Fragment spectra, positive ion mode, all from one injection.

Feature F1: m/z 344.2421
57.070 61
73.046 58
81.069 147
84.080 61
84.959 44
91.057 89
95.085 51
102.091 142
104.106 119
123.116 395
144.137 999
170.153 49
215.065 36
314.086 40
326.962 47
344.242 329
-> Best ion formula, uncertain: C18H34NO5+. Retention time: 9.1 min.
Peak assignments: 57.070 C4H9+; 81.069 C6H9+; 84.080 C5H10N+; 95.085 C7H11+; 102.091 C5H12NO+; 104.106 C5H14NO+; 123.116 C9H15+; 144.137 C8H18NO+; 170.153 C10H20NO+; 344.242 C18H34NO5+ precursor

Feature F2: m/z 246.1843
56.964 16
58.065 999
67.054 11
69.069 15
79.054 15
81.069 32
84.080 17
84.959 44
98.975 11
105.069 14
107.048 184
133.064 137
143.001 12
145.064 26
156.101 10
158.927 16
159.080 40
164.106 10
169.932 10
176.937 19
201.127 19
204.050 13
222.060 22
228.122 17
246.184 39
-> Likely Desvenlafaxine, CN(C)CC(c1ccc(O)cc1)C1(O)CCCCC1 (C16H25NO2, [M+H-H2O]+). Likely class: Organooxygen compounds. Retention time: 9.1 min.
Possible structures (probability): Desvenlafaxine, CN(C)CC(c1ccc(O)cc1)C1(O)CCCCC1 as [M+H-H2O]+ 0.79; 4-[1-(cyclohexen-1-yl)-2-(dimethylamino)ethyl]phenol, CN(C)CC(C1=CCCCC1)c1ccc(O)cc1 as [M+H]+ 0.07; something else 0.14
Peak assignments: 58.065 C3H8N+ dimethyliminium; 107.048 C7H7O+; 133.064 C9H9O+; 246.184 C16H24NO+ precursor

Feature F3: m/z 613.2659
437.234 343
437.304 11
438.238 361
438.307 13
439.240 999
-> Composition C24H46NaO16+; not identified further. This ion alone may not settle the call. Retention time: 9.2 min.

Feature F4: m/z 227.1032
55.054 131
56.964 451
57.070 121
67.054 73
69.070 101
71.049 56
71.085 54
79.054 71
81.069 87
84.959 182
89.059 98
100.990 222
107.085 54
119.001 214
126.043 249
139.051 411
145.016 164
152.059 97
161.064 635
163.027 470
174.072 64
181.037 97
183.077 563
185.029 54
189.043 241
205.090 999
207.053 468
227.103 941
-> Small ions: 107.085 C8H11+, 89.059 C4H9O2+, 81.069 C6H9+, 79.054 C6H7+, 71.085 C5H11+, 71.049 C4H7O+, 69.070 C5H9+, 67.054 C5H7+, 57.070 C4H9+, 55.054 C4H7+. Retention time: 9.2 min.

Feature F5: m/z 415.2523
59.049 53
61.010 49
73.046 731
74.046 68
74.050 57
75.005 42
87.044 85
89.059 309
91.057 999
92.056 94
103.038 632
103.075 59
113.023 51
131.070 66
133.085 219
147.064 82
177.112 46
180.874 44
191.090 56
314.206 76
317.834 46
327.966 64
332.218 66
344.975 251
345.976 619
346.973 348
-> Best ion formula, uncertain: C18H39O10+. Some main peaks are unassigned, so the spectrum may be mixed. Retention time: 9.2 min.

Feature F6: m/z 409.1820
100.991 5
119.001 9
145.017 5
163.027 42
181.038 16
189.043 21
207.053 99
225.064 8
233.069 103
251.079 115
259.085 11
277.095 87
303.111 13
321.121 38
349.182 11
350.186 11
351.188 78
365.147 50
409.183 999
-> Composition C16H34KO9+; not identified further. This ion alone may not settle the call. Retention time: 9.2 min.

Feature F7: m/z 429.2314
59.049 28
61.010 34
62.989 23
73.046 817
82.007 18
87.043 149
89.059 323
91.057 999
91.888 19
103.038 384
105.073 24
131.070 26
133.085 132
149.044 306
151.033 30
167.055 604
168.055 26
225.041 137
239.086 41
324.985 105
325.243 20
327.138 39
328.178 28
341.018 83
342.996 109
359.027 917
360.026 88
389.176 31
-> Reads as siloxane background ion. Retention time: 9.2 min.

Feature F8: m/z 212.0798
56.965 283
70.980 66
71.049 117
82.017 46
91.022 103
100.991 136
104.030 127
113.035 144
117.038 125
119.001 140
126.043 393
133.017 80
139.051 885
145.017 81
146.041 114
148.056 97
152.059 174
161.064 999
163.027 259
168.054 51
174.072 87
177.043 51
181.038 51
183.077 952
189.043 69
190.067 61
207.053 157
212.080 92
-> Mass differences fit C2H4O2 to 152.059. Small ions: 71.049 C4H7O+. Retention time: 9.2 min.

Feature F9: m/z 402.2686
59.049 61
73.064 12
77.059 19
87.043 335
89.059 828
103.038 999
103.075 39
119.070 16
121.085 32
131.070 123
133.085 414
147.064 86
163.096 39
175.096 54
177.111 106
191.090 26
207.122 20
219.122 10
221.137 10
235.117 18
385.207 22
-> [M+NH4]+ of C17H36O9; best candidate, uncertain: COCCOCCOCCOCCOCCOCCOCCOCCO. Retention time: 9.2 min.
Possible structures for C17H36O9 [M+NH4]+ (probability): COCCOCCOCCOCCOCCOCCOCCOCCO 0.57; something else 0.43
Peak assignments: 59.049 C3H7O+; 87.043 C4H7O2+; 89.059 C4H9O2+; 103.038 C4H7O3+; 131.070 C6H11O3+; 133.085 C6H13O3+; 147.064 C6H11O4+; 175.096 C8H15O4+; 177.111 C8H17O4+

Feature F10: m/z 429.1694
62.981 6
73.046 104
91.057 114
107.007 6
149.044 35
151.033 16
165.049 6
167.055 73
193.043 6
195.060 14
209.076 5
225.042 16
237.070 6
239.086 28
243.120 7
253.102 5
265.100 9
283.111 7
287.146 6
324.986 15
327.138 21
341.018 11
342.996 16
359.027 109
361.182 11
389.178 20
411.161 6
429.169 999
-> Reads as siloxane background ion. Retention time: 9.2 min.

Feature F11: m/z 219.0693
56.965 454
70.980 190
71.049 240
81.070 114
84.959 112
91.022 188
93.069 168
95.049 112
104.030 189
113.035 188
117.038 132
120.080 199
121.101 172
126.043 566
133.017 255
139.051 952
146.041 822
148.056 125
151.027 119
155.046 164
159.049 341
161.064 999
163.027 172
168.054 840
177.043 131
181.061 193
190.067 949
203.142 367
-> Mass differences fit C2H4O2 to 159.049. Small ions: 95.049 C6H7O+, 93.069 C7H9+, 81.070 C6H9+, 71.049 C4H7O+. Retention time: 9.3 min.

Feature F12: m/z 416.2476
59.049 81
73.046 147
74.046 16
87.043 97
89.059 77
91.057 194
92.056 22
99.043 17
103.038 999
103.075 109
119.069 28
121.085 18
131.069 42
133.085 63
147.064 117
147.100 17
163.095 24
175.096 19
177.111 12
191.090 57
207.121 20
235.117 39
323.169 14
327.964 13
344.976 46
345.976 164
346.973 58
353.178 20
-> Likely magnesium adduct ion: MgC17H36N4O6+. Retention time: 9.3 min.

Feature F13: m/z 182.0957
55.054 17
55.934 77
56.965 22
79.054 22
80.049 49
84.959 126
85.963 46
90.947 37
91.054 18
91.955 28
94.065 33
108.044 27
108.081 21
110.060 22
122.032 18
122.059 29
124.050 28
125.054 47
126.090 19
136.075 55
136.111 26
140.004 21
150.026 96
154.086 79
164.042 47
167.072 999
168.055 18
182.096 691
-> Likely formula C13H11N ([M+H]+, ion C13H12N+). Likely class: Indoles and derivatives. Retention time: 9.4 min.
Possible structures for C13H11N [M+H]+ (probability): 9-methylcarbazole, Cn1c2ccccc2c2ccccc21 0.06; 3-Methylcarbazole, Cc1ccc2[nH]c3ccccc3c2c1 0.04; something else 0.90
Peak assignments: 80.049 C5H6N+; 167.072 C12H9N+•; 182.096 C13H12N+ precursor

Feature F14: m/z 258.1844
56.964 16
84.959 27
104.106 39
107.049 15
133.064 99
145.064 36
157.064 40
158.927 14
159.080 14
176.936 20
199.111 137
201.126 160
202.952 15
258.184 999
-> Likely Dextrorphan, CN1CCC23CCCCC2C1Cc1ccc(O)cc13 or a close isomer (C17H23NO, [M+H]+). Likely class: Morphinans. Retention time: 9.4 min.
Possible structures for C17H23NO [M+H]+ (probability): Dextrorphan, CN1CCC23CCCCC2C1Cc1ccc(O)cc13 0.46; CN1CCC23CCCC2(CCc2ccc(O)cc23)C1 0.10; CN1CCC23CCCCC12CCc1c(O)cccc13 (in silico) 0.03; CN1CCC23CCCCC2(Cc2ccc(O)cc23)C1 (in silico) 0.03; something else 0.38
Peak assignments: 104.106 C5H14NO+; 107.049 C7H7O+; 133.064 C9H9O+; 145.064 C10H9O+; 157.064 C11H9O+; 159.080 C11H11O+ (C6H13N lost); 199.111 C14H15O+ (C3H9N lost); 201.126 C14H17O+ (C3H7N lost); 258.184 C17H24NO+ precursor

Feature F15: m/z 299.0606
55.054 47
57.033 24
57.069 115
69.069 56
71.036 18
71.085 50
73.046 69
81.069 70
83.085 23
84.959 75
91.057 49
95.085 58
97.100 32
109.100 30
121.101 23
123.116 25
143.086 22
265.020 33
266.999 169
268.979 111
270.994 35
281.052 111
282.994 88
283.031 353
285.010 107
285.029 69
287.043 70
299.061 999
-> Small ions: 97.100 C7H13+, 95.085 C7H11+, 83.085 C6H11+, 81.069 C6H9+, 71.085 C5H11+, 69.069 C5H9+, 57.069 C4H9+, 57.033 C3H5O+, 55.054 C4H7+. Retention time: 9.5 min.

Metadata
Sample origin: Homo sapiens
MS platform: Orbitrap Fusion Lumos
Extract: cold ethanol protein precipitation
Method: C18 HSS T3, positive mode
Material: plasma (NIST RM 8231 suite)
Group: suite 2 material C
Project: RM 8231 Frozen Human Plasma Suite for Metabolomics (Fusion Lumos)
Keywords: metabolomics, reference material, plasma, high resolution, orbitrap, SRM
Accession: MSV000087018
